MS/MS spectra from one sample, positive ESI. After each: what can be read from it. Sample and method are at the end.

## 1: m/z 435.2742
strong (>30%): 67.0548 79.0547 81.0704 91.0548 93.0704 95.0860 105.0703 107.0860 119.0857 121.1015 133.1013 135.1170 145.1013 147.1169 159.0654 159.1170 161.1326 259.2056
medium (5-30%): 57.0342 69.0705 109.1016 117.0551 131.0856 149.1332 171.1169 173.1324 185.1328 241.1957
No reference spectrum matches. No formula scored well. By mass alone: 173.1324 C13H17+, 171.1169 C13H15+, 161.1326 C12H17+, 159.1170 C12H15+, 149.1332 C11H17+, 145.1013 C11H13+, 131.0856 C10H11+, 119.0857 C9H11+, 117.0551 C5H9O3+, 109.1016 C8H13+, 107.0860 C8H11+, 105.0703 C8H9+, 95.0860 C7H11+, 93.0704 C7H9+, 91.0548 C7H7+, 81.0704 C6H9+, 79.0547 C6H7+, 69.0705 C5H9+, 67.0548 C5H7+, 57.0342 C3H5O+. Often a marker: 91.0548 (benzyl or tropylium); isomers are possible. Retention time: 6.2 min.

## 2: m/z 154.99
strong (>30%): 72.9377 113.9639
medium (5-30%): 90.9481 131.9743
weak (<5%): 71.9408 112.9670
Reads as inorganic or metal-containing ion. Retention time: 6.2 min.

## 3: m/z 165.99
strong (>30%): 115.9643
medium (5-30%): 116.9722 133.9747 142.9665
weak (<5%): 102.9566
Reads as inorganic or metal-containing ion. Retention time: 6.2 min.

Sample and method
Species: Euphorbiaceae
Acquired on: Q-Exactive Plus
Preparation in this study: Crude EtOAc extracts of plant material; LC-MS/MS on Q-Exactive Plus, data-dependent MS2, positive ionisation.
Method: Q-Exactive Plus, ddMS2, positive mode
Material: plant crude extract
Setting: New Caledonia
Extract: ethyl acetate
Study: New Caledonian Euphorbiaceae part2
MassIVE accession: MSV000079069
